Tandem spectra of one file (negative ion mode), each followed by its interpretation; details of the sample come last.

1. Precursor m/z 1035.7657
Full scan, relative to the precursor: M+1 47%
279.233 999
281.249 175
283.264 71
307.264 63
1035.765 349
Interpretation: C60H108O11P-; most likely C60H109O11P as [M-H]-. No structure assigned. Retention 13.8 min. CE 25.
Fragment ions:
- 279.233 C18H31O2-
- 281.249 C18H33O2-
- 283.264 C18H35O2-
- 307.264 C20H35O2-
- 1035.765 precursor
Ranked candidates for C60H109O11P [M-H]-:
- CCCCCC=CCC=CCCCCCCCC(=O)OC(CO)COP(=O)(O)OCC(COC(=O)CCCCCCCCCCCCCCCCC)OC(=O)CCCCCCCC=CCC=CCCCCC, p=0.30
- CCCCCC=CCC=CCCCCCCCCCC(=O)OC(COC(=O)CCCCCCCC=CCC=CCCCCC)COP(=O)(O)OCC(CO)OC(=O)CCCCCCCCCCCCCCC, p=0.11
- CCCCCC=CCC=CCCCCCCCCCC(=O)OC(COC(=O)CCCCCCCCCCCCCCC)COP(=O)(O)OCC(CO)OC(=O)CCCCCCCC=CCC=CCCCCC, p=0.09
- something else, p=0.50

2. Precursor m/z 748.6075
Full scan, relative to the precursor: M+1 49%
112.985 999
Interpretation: Likely the lipid Cer 41:1;O2 (C41H81NO3, [M+CF3COO]-). This ion alone may not settle the call. Retention 13.8 min. CE 25.
Fragment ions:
- 112.985 C2F3O2-

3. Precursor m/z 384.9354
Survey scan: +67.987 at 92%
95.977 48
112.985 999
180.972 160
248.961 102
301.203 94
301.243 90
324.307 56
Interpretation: Reads as salt cluster ion (C6O6F9Na2-). Retention 13.9 min. CE 25.

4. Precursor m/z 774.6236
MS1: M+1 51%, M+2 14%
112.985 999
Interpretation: Tentative composition C45H85NNaO7-. This ion alone may not settle the call. Retention 13.7 min. CE 25.
Fragment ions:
- 112.985 C2H2NaO4-

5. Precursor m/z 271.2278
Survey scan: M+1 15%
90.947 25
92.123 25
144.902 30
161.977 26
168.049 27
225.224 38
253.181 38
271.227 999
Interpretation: Ion formula C16H31O3-; adduct and structure open. This scan alone may not settle the call. Retention 13.7 min. CE 25.

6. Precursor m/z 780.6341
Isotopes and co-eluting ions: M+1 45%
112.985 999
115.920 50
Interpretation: Tentative composition C44H87NNaO8-. This ion alone may not settle the call. Retention 13.8 min. CE 25.
Fragment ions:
- 112.985 C2H2NaO4-

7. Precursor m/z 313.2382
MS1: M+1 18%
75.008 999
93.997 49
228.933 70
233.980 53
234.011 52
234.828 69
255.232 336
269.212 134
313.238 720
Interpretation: C18H33O4-; most likely C18H34O4 as [M-H]-. No structure assigned. Retention 13.8 min. CE 25.

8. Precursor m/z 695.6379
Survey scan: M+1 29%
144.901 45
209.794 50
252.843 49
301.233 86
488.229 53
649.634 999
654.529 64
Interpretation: Tentative composition C43H84NO5-. What was isolated is the M+1 isotope of that ion. Retention 13.9 min. CE 25.

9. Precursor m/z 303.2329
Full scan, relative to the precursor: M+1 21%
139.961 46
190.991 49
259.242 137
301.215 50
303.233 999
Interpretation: Ion formula C20H31O2-; adduct and structure open. May be an in-source fragment. Retention 14.0 min. CE 25.

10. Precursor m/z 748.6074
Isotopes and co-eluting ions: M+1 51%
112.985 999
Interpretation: Likely the lipid Cer 41:1;O2 (C41H81NO3, [M+CF3COO]-). This ion alone may not settle the call. Retention 13.9 min. CE 25.
Fragment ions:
- 112.985 C2F3O2-

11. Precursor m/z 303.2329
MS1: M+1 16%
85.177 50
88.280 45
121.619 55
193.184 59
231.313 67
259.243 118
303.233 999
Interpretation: Tentative composition C20H31O2-. This scan alone may not settle the call. Retention 13.8 min. CE 25.

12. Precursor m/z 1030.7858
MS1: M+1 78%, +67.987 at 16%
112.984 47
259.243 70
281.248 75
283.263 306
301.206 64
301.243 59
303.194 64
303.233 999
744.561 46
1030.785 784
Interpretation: C61H109NO9P-; most likely C61H110NO9P as [M-H]-. No structure assigned. Class: Glycerophospholipids. Retention 14.0 min. CE 25.
Fragment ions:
- 259.243 C19H31-
- 281.248 C18H33O2-
- 283.263 C18H35O2-
- 303.233 C20H31O2-
- 1030.785 precursor
Ranked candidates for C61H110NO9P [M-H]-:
- CCC=CCC=CCC=CCC=CCCCCCCC(=O)OC(COC(=O)CCCCCCCCCCCCCCCCC)COP(=O)(O)OCCNC(=O)CCCCCCCCCC=CCCCCCC, p=0.30
- CCC=CCC=CCC=CCC=CCCCCCCC(=O)OCC(COP(=O)(O)OCCNC(=O)CCCCCCCC=CCCCCCCCC)OC(=O)CCCCCCCCCCCCCCCCC, p=0.19
- something else, p=0.51

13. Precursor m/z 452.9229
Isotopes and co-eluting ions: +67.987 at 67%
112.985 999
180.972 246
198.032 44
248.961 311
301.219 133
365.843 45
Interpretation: Reads as inorganic or metal-containing ion. Retention 13.9 min. CE 25.

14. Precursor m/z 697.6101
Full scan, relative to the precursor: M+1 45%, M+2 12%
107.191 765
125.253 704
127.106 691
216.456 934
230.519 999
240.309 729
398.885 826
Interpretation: Reads as inorganic or metal-containing ion. This scan alone may not settle the call. Retention 13.8 min. CE 25.

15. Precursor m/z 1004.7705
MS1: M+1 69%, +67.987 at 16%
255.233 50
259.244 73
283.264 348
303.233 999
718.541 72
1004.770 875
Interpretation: C59H107NO9P-; most likely C59H108NO9P as [M-H]-. No structure assigned. Class: Glycerophospholipids. Retention 14.0 min. CE 25.
Fragment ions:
- 255.233 C16H31O2-
- 259.244 C19H31-
- 283.264 C18H35O2-
- 303.233 C20H31O2-
- 1004.770 precursor
Ranked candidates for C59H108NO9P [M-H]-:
- CCC=CCC=CCC=CCC=CCCCCCCC(=O)OC(COC(=O)CCCCCCCCCCCCCCCCC)COP(=O)(O)OCCNC(=O)CCCCCCCCCCCCCCC, p=0.30
- CCC=CCC=CCC=CCC=CCCCCCCC(=O)OCC(COP(=O)(O)OCCNC(=O)CCCCCCCCCCCCCCC)OC(=O)CCCCCCCCCCCCCCCCC, p=0.10
- something else, p=0.60

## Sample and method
MS platform: Thermo Q Exactive Plus Orbitrap
Method: negative mode, reversed phase C18
Run type: pooled QC
Sample: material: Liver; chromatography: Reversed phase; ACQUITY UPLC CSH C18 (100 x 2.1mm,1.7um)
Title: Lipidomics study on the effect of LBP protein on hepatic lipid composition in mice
